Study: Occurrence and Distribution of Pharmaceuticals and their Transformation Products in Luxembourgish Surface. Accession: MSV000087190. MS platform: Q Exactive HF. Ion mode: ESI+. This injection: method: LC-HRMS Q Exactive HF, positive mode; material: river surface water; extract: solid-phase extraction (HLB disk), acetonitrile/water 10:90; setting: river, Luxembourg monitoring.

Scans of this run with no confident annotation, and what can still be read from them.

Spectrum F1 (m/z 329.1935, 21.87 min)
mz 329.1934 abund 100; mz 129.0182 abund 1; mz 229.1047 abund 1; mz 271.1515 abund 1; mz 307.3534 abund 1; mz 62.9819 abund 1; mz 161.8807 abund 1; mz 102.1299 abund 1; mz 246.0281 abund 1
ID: Best ion formula, uncertain: C15H30NaO6+.
Annotated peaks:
129.0182: C5H5O4+
229.1047: C9H18NaO5+
271.1515: C12H24NaO5+
329.1934: C15H30NaO6+ (precursor)

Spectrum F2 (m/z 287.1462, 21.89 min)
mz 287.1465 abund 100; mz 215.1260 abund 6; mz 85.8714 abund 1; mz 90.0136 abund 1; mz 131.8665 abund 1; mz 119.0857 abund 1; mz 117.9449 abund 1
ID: Best ion formula, uncertain: C12H24NaO6+.
Annotated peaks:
119.0857: C9H11+
215.1260: C9H20NaO4+
287.1465: C12H24NaO6+ (precursor)

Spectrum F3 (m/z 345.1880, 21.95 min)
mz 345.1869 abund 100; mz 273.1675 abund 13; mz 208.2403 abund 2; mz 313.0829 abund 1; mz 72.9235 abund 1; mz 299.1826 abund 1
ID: Unknown.

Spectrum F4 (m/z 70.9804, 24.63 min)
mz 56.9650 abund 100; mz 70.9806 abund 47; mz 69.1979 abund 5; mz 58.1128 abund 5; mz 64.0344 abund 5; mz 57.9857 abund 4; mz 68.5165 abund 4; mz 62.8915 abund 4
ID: Reads as inorganic or metal-containing ion.

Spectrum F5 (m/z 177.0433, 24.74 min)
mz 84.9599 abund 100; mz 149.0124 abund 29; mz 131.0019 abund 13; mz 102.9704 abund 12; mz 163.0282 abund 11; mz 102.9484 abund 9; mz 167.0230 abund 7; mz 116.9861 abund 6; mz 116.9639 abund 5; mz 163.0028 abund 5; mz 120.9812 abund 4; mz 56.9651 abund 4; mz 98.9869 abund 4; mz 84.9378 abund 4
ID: Likely calcium adduct ion: CaC5H13O4+.

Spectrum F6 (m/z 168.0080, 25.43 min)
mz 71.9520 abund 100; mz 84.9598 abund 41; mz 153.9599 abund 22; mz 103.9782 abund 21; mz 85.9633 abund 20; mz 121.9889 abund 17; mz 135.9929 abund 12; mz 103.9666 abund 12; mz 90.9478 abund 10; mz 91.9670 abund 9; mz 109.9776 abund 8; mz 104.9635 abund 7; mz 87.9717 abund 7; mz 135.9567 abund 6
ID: Reads as inorganic or metal-containing ion.

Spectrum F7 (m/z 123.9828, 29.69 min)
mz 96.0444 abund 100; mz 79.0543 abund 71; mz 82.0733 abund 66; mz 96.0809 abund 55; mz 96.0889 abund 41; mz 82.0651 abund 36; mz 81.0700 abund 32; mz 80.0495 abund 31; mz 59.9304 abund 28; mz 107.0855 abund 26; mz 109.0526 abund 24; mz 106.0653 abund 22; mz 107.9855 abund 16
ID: No annotation.
